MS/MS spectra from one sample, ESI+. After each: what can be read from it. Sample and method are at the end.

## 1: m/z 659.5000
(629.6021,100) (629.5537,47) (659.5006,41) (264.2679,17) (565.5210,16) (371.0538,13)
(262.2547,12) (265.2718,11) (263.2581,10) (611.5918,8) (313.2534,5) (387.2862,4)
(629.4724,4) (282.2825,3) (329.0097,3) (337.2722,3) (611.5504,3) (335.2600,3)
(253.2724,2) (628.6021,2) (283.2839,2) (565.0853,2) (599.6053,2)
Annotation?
Ion formula C39H72KO5+; adduct and structure open. Another ion of the same compound would help confirm this. Some main peaks are unassigned, so the spectrum may be mixed. Eluted at 8.1 min.

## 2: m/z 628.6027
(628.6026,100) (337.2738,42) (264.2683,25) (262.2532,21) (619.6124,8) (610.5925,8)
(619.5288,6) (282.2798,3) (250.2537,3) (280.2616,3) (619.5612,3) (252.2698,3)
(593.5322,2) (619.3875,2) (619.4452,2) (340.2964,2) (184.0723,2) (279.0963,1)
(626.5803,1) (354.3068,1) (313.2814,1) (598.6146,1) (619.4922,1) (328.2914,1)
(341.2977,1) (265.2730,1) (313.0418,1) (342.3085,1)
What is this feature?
Ion formula C42H78NO2+; adduct and structure open. This scan alone may not settle the call. Eluted at 8.1 min.

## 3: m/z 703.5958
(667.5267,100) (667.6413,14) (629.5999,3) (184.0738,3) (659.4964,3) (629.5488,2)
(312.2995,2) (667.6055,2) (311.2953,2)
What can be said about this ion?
Ion formula C43H79N2O5+; adduct and structure open. Another ion of the same compound would help confirm this. Some main peaks are unassigned, so the spectrum may be mixed. Eluted at 8.1 min.

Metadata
Source: Rattus norvegicus
Preparation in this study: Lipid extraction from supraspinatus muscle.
Health: rotator cuff tear
Setting: left shoulder
Material: supraspinatus muscle
Time: 0 days after surgery
Project: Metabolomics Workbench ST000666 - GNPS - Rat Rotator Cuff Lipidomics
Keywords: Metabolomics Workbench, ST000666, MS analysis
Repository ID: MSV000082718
